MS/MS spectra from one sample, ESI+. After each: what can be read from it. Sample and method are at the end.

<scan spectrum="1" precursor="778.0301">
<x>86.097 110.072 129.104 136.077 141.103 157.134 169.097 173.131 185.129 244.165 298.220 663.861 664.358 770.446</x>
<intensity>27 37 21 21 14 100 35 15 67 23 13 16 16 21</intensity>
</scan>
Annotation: Formula: undetermined. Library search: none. Retention time: 5.0 min.

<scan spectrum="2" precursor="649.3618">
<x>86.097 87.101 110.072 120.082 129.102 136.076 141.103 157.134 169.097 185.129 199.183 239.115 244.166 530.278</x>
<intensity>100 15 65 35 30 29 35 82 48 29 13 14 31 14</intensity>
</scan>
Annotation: Formula: undetermined. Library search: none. Retention time: 5.1 min.

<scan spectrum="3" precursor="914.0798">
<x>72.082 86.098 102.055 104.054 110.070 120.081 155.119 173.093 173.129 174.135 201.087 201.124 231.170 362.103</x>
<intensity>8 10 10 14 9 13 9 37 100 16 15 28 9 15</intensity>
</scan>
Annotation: Formula: undetermined. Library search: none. Retention time: 4.5 min.

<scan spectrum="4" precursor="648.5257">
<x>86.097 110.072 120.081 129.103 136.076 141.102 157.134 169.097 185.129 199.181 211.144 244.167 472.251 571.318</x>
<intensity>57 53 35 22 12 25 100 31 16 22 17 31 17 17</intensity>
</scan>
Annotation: Formula: undetermined. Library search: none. Retention time: 5.2 min.

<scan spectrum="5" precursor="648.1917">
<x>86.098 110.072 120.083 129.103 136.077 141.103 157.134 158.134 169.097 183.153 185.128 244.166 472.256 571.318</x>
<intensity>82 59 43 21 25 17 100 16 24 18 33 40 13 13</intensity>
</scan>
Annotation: Formula: undetermined. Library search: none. Retention time: 5.2 min.

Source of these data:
MS platform: maXis
Study design: Fecal metabolomics of mice in a study of how CRTAM modulation affects the balance between gut microbiota and the mucosal immune system, at baseline and during enteric Salmonella infection. Fecal samples were collected from individual mice at several days around infection, alongside extraction blanks.
Run details: run type: blank; method: C18 reverse phase, positive ESI, Bruker maXis Impact
Project: SEED - Mouse Fecal Samples
Repository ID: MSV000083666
